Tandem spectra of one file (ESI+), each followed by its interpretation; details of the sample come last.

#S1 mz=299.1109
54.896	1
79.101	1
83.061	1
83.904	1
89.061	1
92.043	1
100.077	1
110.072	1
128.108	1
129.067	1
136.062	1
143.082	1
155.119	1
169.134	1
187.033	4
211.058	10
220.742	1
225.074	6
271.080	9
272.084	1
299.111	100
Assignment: Likely Triethyl citrate, CCOC(=O)CC(O)(CC(=O)OCC)C(=O)OCC or a close isomer (C12H20O7, [M+Na]+). Class: Carboxylic acids and derivatives. A better scan would help confirm this. Estimated probability 0.86. Elutes at 1.5 min.
Chance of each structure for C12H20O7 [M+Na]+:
- Triethyl citrate, CCOC(=O)CC(O)(CC(=O)OCC)C(=O)OCC, p=0.35
- other, p=0.65
Annotated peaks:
- 299.111 precursor
- 271.080 C10H16NaO7+ loss of C2H4
- 225.074 C9H14NaO5+ loss of C3H6O2
- 211.058 C8H12NaO5+ loss of C4H8O2
- 89.061 C4H9O2+

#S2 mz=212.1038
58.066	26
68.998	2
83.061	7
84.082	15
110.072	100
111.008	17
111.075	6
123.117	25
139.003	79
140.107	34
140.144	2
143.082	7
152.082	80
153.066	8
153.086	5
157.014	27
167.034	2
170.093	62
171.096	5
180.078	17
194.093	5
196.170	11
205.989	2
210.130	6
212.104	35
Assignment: [M+H]+ of C9H13N3O3, probably methyl (2S)-2-acetamido-3-(1H-imidazol-5-yl)propanoate, COC(=O)C(Cc1cnc[nH]1)NC(C)=O. Class: Carboxylic acids and derivatives. Estimated probability 0.73. Elutes at 1.5 min.
Chance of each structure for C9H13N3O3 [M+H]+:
- methyl (2S)-2-acetamido-3-(1H-imidazol-5-yl)propanoate, COC(=O)C(Cc1cnc[nH]1)NC(C)=O, p=0.73
- other, p=0.27
Annotated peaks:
- 212.104 precursor
- 194.093 C9H12N3O2+ loss of H2O
- 180.078 C8H10N3O2+ loss of CH4O
- 170.093 C7H12N3O2+ loss of C2H2O
- 153.066 C7H9N2O2+ (piece *C(Cc1cnc[nH]1)C(=O)OC)
- 152.082 C7H10N3O+ (piece *C(Cc1cnc[nH]1)NC(C)=O)
- 143.082 C6H11N2O2+ loss of C3H3NO
- 140.107 C8H14NO+ loss of CN2O2
- 111.008 C5H3O3+
- 110.072 C5H8N3+ histidine immonium
- 84.082 C5H10N+
- 83.061 C4H7N2+ (piece *Cc1cnc[nH]1)
- 58.066 C3H8N+

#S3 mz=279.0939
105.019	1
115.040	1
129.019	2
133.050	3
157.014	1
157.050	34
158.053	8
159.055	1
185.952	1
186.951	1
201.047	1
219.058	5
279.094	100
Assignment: Ion formula probably C18H16OP+. Elutes at 1.5 min.

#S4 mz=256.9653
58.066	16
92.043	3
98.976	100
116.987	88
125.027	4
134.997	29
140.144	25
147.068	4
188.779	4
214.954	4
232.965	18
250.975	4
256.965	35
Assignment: Reads as inorganic or metal-containing ion. Estimated probability 0.80. Elutes at 2.1 min.

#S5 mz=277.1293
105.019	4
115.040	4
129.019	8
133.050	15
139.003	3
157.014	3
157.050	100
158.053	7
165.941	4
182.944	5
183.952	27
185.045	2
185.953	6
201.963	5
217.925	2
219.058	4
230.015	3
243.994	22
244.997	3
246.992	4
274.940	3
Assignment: Likely Triethyl citrate, CCOC(=O)CC(O)(CC(=O)OCC)C(=O)OCC or a close isomer (C12H20O7, [M+H]+). Estimated probability 0.74. Elutes at 1.5 min.
Chance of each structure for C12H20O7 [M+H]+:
- Triethyl citrate, CCOC(=O)CC(O)(CC(=O)OCC)C(=O)OCC, p=0.37
- other, p=0.63
Annotated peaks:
- 133.050 C5H9O4+
- 129.019 C5H5O4+
- 105.019 C3H5O4+

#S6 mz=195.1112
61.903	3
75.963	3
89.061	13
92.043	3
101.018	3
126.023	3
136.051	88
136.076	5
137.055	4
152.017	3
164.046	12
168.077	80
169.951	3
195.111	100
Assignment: Unassigned. Elutes at 1.5 min.

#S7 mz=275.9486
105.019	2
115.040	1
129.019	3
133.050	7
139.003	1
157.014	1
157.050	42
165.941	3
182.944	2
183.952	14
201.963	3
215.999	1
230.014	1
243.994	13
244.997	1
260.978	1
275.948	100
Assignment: Unknown. Elutes at 1.4 min.

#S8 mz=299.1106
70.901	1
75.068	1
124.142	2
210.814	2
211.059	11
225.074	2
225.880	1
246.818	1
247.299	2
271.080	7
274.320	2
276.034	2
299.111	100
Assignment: [M+Na]+ of C12H20O7; best candidate, uncertain: Triethyl citrate, CCOC(=O)CC(O)(CC(=O)OCC)C(=O)OCC. A better scan would help confirm this. Estimated probability 0.67. Elutes at 0.2 min.
Chance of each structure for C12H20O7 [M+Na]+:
- Triethyl citrate, CCOC(=O)CC(O)(CC(=O)OCC)C(=O)OCC, p=0.67
- other, p=0.33
Annotated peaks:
- 299.111 precursor
- 271.080 C10H16NaO7+ loss of C2H4
- 225.074 C9H14NaO5+ loss of C3H6O2
- 211.059 C8H12NaO5+ loss of C4H8O2

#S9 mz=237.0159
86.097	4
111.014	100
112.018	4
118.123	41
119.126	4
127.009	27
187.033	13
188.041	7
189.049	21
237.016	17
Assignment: Likely formula C10H8N2OS2 ([M+H]+, ion C10H9N2OS2+). Class: Pyridines and derivatives. Estimated probability 0.81. Elutes at 1.5 min.
Chance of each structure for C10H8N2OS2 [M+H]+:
- 2-pyridin-2-ylsulfinylsulfanylpyridine, [O-][S+](Sc1ccccn1)c1ccccn1, p=0.43
- 1-oxido-2-(pyridin-2-yldisulfanyl)pyridin-1-ium, [O-][n+]1ccccc1SSc1ccccn1, p=0.07
- 4-pyridin-4-ylsulfinylsulfanylpyridine, O=S(Sc1ccncc1)c1ccncc1, p=0.04
- other, p=0.46
Annotated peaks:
- 237.016 precursor
- 189.049 C10H9N2S+ loss of OS
- 187.033 C10H7N2S+ loss of H2OS
- 127.009 C5H5NOS+•
- 111.014 C5H5NS+•

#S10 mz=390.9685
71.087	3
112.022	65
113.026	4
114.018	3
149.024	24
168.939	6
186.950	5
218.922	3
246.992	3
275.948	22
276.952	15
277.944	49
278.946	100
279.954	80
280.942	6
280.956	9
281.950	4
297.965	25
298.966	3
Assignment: Reads as inorganic or metal-containing ion. Estimated probability 0.80. Elutes at 1.4 min.

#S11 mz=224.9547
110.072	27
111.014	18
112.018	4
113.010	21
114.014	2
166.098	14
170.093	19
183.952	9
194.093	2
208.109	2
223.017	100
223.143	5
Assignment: Not annotated. Elutes at 1.5 min.

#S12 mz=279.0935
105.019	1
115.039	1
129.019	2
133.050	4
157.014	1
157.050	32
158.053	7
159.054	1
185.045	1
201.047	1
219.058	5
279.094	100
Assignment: Ion formula probably C18H16OP+. Elutes at 0.2 min.

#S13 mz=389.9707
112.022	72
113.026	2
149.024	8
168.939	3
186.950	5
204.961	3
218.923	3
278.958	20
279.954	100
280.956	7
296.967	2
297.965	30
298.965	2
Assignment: Reads as inorganic or metal-containing ion. Estimated probability 0.80. Elutes at 2.1 min.

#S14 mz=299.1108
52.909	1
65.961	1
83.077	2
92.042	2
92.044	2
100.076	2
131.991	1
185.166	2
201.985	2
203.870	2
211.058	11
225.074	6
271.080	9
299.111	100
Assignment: [M+Na]+ of C12H20O7; best candidate, uncertain: Triethyl citrate, CCOC(=O)CC(O)(CC(=O)OCC)C(=O)OCC. Class: Carboxylic acids and derivatives. A better scan would help confirm this. Estimated probability 0.68. Elutes at 2.0 min.
Chance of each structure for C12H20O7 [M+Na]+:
- Triethyl citrate, CCOC(=O)CC(O)(CC(=O)OCC)C(=O)OCC, p=0.68
- CCOC(=O)C(O)C1CCC(C(O)C(=O)OCC)O1, p=0.04
- other, p=0.28
Annotated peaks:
- 299.111 precursor
- 271.080 C10H16NaO7+ loss of C2H4
- 225.074 C9H14NaO5+ loss of C3H6O2
- 211.058 C8H12NaO5+ loss of C4H8O2

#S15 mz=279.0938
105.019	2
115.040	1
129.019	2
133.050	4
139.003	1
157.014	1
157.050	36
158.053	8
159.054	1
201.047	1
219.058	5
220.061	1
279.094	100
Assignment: Ion formula probably C18H16OP+. Elutes at 1.0 min.

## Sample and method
Species: Homo sapiens
Instrument: Q Exactive
Time: 4 h
Material: cultured cells
Treatment: Propionate
Data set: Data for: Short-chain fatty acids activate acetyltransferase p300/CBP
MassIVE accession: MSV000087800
